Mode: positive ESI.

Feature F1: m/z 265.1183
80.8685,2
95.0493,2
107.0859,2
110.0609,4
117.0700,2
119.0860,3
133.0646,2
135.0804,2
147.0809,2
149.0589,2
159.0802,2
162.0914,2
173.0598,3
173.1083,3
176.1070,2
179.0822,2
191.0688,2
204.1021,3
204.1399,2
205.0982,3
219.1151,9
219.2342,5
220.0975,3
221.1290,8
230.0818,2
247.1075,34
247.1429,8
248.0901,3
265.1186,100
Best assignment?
Composition C13H17N2O4+; not identified further. Eluted at 1.5 min.

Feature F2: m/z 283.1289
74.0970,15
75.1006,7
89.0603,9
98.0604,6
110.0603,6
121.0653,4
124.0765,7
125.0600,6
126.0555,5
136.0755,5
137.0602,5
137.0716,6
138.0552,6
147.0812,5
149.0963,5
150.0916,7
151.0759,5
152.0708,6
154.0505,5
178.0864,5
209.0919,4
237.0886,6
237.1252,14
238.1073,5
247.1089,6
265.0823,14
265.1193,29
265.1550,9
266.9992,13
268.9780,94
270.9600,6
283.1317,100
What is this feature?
Losses from the precursor: H2O to 265.1193, CH2O2 to 237.1252. Small ions: 152.0708 C8H10NO2+, 151.0759 C9H11O2+, 150.0916 C9H12NO+, 138.0552 C7H8NO2+, 137.0716 C7H9N2O+, 137.0602 C8H9O2+, 126.0555 C6H8NO2+, 125.0600 C7H9O2+, 124.0765 C7H10NO+, 110.0603 C6H8NO+, 98.0604 C5H8NO+, 89.0603 C4H9O2+, 74.0970 C4H12N+. Formula: undetermined. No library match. Eluted at 1.4 min.

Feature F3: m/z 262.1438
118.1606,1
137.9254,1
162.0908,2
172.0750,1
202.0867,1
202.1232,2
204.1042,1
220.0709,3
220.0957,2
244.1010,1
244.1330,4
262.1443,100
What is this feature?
Composition C15H20NO3+; not identified further. Eluted at 1.4 min.

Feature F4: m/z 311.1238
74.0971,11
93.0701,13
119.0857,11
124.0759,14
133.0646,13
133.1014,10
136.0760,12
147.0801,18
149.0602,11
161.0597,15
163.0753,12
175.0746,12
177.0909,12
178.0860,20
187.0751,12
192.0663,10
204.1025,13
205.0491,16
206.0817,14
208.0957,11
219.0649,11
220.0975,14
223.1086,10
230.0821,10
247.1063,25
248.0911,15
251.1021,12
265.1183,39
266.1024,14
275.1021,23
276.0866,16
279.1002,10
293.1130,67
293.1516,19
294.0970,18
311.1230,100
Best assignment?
Ion C14H19N2O6+, likely [M+H]+ of C14H18N2O6; structure open. Eluted at 1.5 min.
Candidates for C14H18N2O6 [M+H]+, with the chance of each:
- NC(=O)CCC(NC(Cc1ccc(O)cc1)C(=O)O)C(=O)O 0.32
- Glutamyltyrosine, NC(CCC(=O)NC(Cc1ccc(O)cc1)C(=O)O)C(=O)O 0.04
- none of these 0.64
Fragment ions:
- 74.0971 C4H12N+
- 93.0701 C7H9+
- 119.0857 C9H11+
- 124.0759 C7H10NO+
- 133.0646 C9H9O+
- 133.1014 C10H13+
- 136.0760 C8H10NO+
- 147.0801 C10H11O+
- 149.0602 C9H9O2+
- 161.0597 C10H9O2+
- 163.0753 C10H11O2+
- 177.0909 C11H13O2+
- 178.0860 C10H12NO2+
- 187.0751 C12H11O2+
- 192.0663 C10H10NO3+
- 204.1025 C12H14NO2+
- 206.0817 C11H12NO3+
- 220.0975 C12H14NO3+
- 223.1086 C11H15N2O3+
- 230.0821 C13H12NO3+
- 265.1183 C13H17N2O4+
- 266.1024 C13H16NO5+
- 311.1230 C14H19N2O6+ (precursor)

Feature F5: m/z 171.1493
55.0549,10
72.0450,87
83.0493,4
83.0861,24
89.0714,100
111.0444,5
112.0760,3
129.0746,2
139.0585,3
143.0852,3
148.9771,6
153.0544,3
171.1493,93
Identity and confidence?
Ion C9H19N2O+, likely [M+H]+ of C9H18N2O; structure open. Eluted at 1.4 min.
Candidates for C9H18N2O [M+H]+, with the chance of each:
- 3-Cyclohexyl-1,1-dimethylurea, CN(C)C(=O)NC1CCCCC1 0.14
- none of these 0.86
Fragment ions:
- 55.0549 C4H7+
- 72.0450 C3H6NO+
- 83.0861 C6H11+
- 89.0714 C3H9N2O+
- 171.1493 C9H19N2O+ (precursor)

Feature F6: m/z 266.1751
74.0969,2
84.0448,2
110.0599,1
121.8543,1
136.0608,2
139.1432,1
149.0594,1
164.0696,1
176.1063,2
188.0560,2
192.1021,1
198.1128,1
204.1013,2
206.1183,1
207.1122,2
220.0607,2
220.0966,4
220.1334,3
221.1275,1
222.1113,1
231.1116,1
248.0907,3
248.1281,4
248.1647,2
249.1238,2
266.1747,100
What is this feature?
Ion C15H24NO3+, likely [M+H]+ of C15H23NO3; structure open. Eluted at 1.4 min.

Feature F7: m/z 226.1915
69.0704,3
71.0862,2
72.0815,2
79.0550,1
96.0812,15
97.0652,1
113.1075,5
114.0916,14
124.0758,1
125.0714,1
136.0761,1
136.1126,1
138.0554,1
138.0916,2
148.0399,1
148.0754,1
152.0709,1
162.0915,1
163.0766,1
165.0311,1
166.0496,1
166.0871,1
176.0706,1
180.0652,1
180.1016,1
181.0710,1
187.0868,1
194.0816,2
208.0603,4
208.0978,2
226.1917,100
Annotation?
Ion C12H24N3O+, likely [M+H]+ of C12H23N3O; structure open. This scan alone may not settle the call. Eluted at 1.5 min.
Fragment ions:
- 69.0704 C5H9+
- 71.0862 C5H11+
- 72.0815 C4H10N+
- 79.0550 C6H7+
- 96.0812 C6H10N+
- 97.0652 C6H9O+
- 113.1075 C6H13N2+
- 114.0916 C6H12NO+
- 124.0758 C7H10NO+
- 136.1126 C9H14N+
- 138.0916 C8H12NO+
- 226.1917 C12H24N3O+ (precursor)

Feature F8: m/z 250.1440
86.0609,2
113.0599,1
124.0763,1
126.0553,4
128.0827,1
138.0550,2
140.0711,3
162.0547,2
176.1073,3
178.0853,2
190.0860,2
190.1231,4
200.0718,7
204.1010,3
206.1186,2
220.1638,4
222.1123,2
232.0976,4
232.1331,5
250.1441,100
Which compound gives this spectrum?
Composition C14H20NO3+; not identified further. Eluted at 1.3 min.
Fragment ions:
- 86.0609 C4H8NO+
- 113.0599 C6H9O2+
- 124.0763 C7H10NO+
- 126.0553 C6H8NO2+
- 138.0550 C7H8NO2+
- 140.0711 C7H10NO2+
- 162.0547 C9H8NO2+
- 176.1073 C11H14NO+
- 190.0860 C11H12NO2+
- 190.1231 C12H16NO+
- 206.1186 C12H16NO2+
- 222.1123 C12H16NO3+
- 232.1331 C14H18NO2+
- 250.1441 C14H20NO3+ (precursor)

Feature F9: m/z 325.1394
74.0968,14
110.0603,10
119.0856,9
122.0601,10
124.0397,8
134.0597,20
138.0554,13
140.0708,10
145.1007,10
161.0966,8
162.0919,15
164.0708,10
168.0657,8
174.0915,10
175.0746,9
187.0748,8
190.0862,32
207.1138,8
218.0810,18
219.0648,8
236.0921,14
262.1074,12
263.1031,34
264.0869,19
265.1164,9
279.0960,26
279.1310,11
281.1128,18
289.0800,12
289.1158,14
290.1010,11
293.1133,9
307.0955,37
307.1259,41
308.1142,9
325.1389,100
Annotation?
Composition C15H21N2O6+; not identified further. This scan alone may not settle the call. Eluted at 1.4 min.
Fragment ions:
- 74.0968 C4H12N+
- 110.0603 C6H8NO+
- 119.0856 C9H11+
- 122.0601 C7H8NO+
- 124.0397 C6H6NO2+
- 134.0597 C8H8NO+
- 138.0554 C7H8NO2+
- 140.0708 C7H10NO2+
- 145.1007 C11H13+
- 161.0966 C11H13O+
- 162.0919 C10H12NO+
- 164.0708 C9H10NO2+
- 168.0657 C8H10NO3+
- 174.0915 C11H12NO+
- 190.0862 C11H12NO2+
- 207.1138 C11H15N2O2+
- 218.0810 C12H12NO3+
- 236.0921 C12H14NO4+
- 262.1074 C14H16NO4+
- 263.1031 C13H15N2O4+
- 264.0869 C13H14NO5+
- 293.1133 C14H17N2O5+
- 308.1142 C15H18NO6+
- 325.1389 C15H21N2O6+ (precursor)

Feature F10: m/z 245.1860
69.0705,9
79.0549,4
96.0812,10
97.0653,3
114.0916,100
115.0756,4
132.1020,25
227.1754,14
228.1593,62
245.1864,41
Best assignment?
[M+H]+ of C12H24N2O3, probably N-(6-aminohexanoyl)-6-aminohexanoic acid, NCCCCCC(=O)NCCCCCC(=O)O. Class: Fatty Acyls. Eluted at 1.5 min.
Candidates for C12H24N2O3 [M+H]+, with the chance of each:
- N-(6-aminohexanoyl)-6-aminohexanoic acid, NCCCCCC(=O)NCCCCCC(=O)O 0.74
- none of these 0.26
Fragment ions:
- 69.0705 C5H9+
- 96.0812 C6H10N+
- 114.0916 C6H12NO+
- 132.1020 C6H14NO2+
- 227.1754 C12H23N2O2+
- 228.1593 C12H22NO3+
- 245.1864 C12H25N2O3+ (precursor)

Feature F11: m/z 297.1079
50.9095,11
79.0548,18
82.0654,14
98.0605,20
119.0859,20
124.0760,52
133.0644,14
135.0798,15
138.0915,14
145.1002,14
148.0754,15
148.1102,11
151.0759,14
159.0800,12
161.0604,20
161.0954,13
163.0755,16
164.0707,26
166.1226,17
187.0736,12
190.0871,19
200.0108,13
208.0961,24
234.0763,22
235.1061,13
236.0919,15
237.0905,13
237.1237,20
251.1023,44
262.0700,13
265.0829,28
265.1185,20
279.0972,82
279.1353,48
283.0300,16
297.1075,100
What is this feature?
Ion C13H17N2O6+, likely [M+H]+ of C13H16N2O6; structure open. Eluted at 1.3 min.
Fragment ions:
- 79.0548 C6H7+
- 82.0654 C5H8N+
- 98.0605 C5H8NO+
- 119.0859 C9H11+
- 124.0760 C7H10NO+
- 133.0644 C9H9O+
- 138.0915 C8H12NO+
- 148.0754 C9H10NO+
- 151.0759 C9H11O2+
- 159.0800 C11H11O+
- 161.0604 C10H9O2+
- 163.0755 C10H11O2+
- 164.0707 C9H10NO2+
- 166.1226 C10H16NO+
- 190.0871 C11H12NO2+
- 234.0763 C12H12NO4+
- 236.0919 C12H14NO4+
- 265.0829 C12H13N2O5+
- 297.1075 C13H17N2O6+ (precursor)

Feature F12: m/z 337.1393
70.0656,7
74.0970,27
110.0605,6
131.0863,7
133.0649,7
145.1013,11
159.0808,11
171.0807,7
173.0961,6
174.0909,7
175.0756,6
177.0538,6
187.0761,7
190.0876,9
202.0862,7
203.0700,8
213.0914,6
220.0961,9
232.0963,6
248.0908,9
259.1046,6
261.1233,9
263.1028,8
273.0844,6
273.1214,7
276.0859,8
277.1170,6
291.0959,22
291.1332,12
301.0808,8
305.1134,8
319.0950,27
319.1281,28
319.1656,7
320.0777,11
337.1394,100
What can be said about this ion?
Best ion formula, uncertain: C16H21N2O6+. This scan alone may not settle the call. Eluted at 1.4 min.

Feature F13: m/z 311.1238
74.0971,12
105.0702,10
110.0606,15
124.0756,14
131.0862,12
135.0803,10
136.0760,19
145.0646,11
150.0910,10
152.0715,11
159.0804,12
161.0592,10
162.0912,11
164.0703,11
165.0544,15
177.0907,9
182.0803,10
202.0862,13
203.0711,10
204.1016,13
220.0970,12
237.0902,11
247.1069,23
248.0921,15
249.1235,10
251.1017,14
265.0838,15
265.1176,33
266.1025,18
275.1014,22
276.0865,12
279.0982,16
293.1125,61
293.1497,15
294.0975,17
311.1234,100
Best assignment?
Best ion formula, uncertain: C14H19N2O6+. Eluted at 1.4 min.
Fragment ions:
- 74.0971 C4H12N+
- 105.0702 C8H9+
- 110.0606 C6H8NO+
- 124.0756 C7H10NO+
- 131.0862 C10H11+
- 135.0803 C9H11O+
- 136.0760 C8H10NO+
- 145.0646 C10H9O+
- 150.0910 C9H12NO+
- 152.0715 C8H10NO2+
- 159.0804 C11H11O+
- 162.0912 C10H12NO+
- 164.0703 C9H10NO2+
- 165.0544 C9H9O3+
- 177.0907 C11H13O2+
- 202.0862 C12H12NO2+
- 203.0711 C12H11O3+
- 204.1016 C12H14NO2+
- 220.0970 C12H14NO3+
- 248.0921 C13H14NO4+
- 249.1235 C13H17N2O3+
- 265.0838 C12H13N2O5+
- 266.1025 C13H16NO5+
- 279.0982 C13H15N2O5+
- 294.0975 C14H16NO6+
- 311.1234 C14H19N2O6+ (precursor)

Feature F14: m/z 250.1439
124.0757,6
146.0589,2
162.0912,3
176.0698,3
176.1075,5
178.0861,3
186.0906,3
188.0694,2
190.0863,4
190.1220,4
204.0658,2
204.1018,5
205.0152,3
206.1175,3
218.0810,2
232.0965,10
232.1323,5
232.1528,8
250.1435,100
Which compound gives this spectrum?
Composition C14H20NO3+; not identified further. Eluted at 1.5 min.

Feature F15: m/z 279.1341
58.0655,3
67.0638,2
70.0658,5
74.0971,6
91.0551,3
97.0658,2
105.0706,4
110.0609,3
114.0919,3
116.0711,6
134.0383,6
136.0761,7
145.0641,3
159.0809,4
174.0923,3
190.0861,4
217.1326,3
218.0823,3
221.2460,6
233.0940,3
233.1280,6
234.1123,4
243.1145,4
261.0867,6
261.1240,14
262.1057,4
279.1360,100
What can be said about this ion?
Ion C14H19N2O4+, likely [M+H]+ of C14H18N2O4; structure open. Eluted at 1.3 min.
Candidates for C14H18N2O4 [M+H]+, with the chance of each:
- tyrosyl-proline, NC(Cc1ccc(O)cc1)C(=O)N1CCCC1C(=O)O 0.10
- none of these 0.90
Fragment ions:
- 58.0655 C3H8N+
- 70.0658 C4H8N+
- 74.0971 C4H12N+
- 91.0551 C7H7+
- 97.0658 C6H9O+
- 105.0706 C8H9+
- 110.0609 C6H8NO+
- 114.0919 C6H12NO+
- 116.0711 C5H10NO2+
- 136.0761 C8H10NO+
- 159.0809 C11H11O+
- 174.0923 C11H12NO+
- 190.0861 C11H12NO2+
- 218.0823 C12H12NO3+
- 234.1123 C13H16NO3+
- 243.1145 C14H15N2O2+
- 261.1240 C14H17N2O3+
- 279.1360 C14H19N2O4+ (precursor)

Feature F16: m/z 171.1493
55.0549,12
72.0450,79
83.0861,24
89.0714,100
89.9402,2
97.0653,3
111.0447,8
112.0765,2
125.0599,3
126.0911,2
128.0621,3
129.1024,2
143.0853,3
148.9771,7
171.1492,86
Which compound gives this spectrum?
Ion C9H19N2O+, likely [M+H]+ of C9H18N2O; structure open. Eluted at 1.5 min.
Candidates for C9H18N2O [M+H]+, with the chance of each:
- 3-Cyclohexyl-1,1-dimethylurea, CN(C)C(=O)NC1CCCCC1 0.14
- none of these 0.86
Fragment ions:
- 55.0549 C4H7+
- 72.0450 C3H6NO+
- 83.0861 C6H11+
- 89.0714 C3H9N2O+
- 171.1492 C9H19N2O+ (precursor)

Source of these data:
Source given for the study: environmental samples
Mass spectrometer: Q Exactive HF
Preparation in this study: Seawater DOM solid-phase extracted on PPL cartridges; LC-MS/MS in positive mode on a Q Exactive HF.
Extract: PPL solid-phase extraction
Material: seawater dissolved organic matter
Method: LC-MS/MS positive mode, Q Exactive HF
Setting: incubation experiment E3
Dataset: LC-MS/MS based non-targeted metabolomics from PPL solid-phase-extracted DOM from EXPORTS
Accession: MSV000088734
